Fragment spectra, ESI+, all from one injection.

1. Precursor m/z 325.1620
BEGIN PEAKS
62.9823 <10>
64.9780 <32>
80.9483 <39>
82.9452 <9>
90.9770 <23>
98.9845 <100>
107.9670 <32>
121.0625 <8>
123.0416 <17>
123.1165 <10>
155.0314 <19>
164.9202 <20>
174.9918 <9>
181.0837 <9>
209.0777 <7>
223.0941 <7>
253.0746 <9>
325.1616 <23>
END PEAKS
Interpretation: Ion formula probably C15H26NaO6+. This spectrum alone may not be enough to confirm it. Eluted at 30 s.

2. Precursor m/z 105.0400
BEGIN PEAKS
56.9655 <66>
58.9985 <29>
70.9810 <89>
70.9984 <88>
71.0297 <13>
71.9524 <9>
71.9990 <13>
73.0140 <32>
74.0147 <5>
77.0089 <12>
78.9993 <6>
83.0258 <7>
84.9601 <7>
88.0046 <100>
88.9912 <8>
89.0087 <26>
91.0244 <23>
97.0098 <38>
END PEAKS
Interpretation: Neutral losses: C2H4 to 77.0089, CH4O to 73.0140, C2H6O to 58.9985. Eluted at 19 s.

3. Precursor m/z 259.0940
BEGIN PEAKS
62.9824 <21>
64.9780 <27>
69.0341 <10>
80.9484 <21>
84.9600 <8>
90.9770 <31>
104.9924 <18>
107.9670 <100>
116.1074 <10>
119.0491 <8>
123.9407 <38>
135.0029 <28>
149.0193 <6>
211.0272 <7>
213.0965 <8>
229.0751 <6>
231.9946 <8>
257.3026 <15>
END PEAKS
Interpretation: Low-mass fragments fit 116.1074 C6H14NO+. Eluted at 19 s.

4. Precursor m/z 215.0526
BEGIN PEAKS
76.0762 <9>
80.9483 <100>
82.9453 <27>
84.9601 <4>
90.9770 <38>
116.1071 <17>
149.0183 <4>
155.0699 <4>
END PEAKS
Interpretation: No annotation. Eluted at 22 s.

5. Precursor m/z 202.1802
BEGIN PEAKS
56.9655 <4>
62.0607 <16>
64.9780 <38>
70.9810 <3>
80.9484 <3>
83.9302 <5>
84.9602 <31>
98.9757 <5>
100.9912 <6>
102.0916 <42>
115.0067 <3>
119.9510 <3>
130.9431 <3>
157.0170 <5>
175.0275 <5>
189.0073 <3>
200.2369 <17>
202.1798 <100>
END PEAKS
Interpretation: [M+H]+ of C11H23NO2; probably 4-Hydroxy-1-(2-hydroxyethyl)-2,2,6,6-tetramethylpiperidine, CC1(C)CC(O)CC(C)(C)N1CCO or a near isomer. Eluted at 24 s.

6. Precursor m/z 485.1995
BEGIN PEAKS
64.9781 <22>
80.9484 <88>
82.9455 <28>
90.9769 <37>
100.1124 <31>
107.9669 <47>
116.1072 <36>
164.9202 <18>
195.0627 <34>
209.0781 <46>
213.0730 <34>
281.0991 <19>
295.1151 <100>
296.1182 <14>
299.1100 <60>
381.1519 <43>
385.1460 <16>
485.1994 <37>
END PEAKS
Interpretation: Ion C21H34NaO11+, likely [M+Na]+ of C21H34O11; structure open. Eluted at 17 s.

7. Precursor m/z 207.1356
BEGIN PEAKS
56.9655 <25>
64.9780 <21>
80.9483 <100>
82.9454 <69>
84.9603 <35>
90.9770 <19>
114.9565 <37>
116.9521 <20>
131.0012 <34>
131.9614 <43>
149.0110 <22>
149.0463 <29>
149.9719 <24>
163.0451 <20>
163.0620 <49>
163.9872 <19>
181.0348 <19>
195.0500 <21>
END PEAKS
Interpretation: Not annotated. Eluted at 18 s.

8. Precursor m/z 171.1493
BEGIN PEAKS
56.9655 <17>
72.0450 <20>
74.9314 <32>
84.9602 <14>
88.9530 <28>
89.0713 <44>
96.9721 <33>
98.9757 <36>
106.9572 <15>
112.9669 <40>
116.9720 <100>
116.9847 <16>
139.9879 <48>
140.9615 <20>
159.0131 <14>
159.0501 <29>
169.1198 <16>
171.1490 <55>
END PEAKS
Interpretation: The ion is C9H19N2O+. A better scan would help confirm this. Much of the strong signal is not assigned to this ion. Eluted at 21 s.

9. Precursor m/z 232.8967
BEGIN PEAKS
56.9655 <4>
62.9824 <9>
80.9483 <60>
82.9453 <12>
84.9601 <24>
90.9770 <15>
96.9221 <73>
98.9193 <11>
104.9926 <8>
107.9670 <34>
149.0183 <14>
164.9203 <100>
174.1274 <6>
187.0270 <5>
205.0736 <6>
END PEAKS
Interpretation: Reads as inorganic or metal-containing ion. Eluted at 25 s.

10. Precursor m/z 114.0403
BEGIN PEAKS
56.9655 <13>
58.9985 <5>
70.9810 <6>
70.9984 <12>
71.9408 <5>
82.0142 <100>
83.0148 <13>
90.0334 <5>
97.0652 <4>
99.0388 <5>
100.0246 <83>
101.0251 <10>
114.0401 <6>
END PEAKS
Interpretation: Probably not a sample metabolite as such: magnesium adduct ion, MgC3H8NO2+. Eluted at 20 s.

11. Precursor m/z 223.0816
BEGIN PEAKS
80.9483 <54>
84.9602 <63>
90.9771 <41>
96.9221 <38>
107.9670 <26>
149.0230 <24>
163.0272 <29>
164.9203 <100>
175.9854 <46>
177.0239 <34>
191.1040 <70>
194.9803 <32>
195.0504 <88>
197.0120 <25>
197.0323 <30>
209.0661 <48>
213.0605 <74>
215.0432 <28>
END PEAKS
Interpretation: Neutral losses: C2H4 to 195.0504. Low-mass fragments fit 149.0230 C8H5O3+. Commonly read as 149.0230 (phthalate), though other structures fit. Eluted at 17 s.

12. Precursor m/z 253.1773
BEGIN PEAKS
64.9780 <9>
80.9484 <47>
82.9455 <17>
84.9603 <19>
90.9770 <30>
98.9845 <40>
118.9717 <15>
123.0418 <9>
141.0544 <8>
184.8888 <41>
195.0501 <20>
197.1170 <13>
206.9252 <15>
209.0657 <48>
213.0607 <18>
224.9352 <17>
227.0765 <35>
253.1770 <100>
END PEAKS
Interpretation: Not annotated. Eluted at 18 s.

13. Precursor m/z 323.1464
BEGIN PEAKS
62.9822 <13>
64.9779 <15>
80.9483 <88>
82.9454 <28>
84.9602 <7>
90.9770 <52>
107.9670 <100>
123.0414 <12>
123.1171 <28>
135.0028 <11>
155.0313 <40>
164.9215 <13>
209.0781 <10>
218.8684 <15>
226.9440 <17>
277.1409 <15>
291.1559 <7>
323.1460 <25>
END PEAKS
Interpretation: Ion formula probably C15H24NaO6+. This spectrum alone may not be enough to confirm it. Much of the strong signal is not assigned to this ion. Eluted at 19 s.

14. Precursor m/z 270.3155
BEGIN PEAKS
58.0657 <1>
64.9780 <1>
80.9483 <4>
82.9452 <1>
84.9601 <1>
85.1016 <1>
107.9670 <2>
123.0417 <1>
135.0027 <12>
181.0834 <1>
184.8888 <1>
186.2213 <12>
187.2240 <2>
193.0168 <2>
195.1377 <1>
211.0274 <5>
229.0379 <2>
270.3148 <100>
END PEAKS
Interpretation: The ion is C18H40N+. Eluted at 23 s.

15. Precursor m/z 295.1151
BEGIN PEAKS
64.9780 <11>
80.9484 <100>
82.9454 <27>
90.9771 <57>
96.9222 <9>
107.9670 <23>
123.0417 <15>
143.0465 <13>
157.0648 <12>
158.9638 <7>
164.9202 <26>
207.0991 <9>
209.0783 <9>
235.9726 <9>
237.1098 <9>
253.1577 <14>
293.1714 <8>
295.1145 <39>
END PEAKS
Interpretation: The ion is C13H20NaO6+. Another ion of the same compound would help confirm this. Much of the strong signal is not assigned to this ion. Eluted at 17 s.

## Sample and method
Species: Nelumbo nucifera
Acquired on: Q Exactive
Study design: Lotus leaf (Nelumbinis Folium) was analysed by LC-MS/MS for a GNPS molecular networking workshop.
This injection: material: leaf; method: Q Exactive
Data set: Workshop molecular network
MassIVE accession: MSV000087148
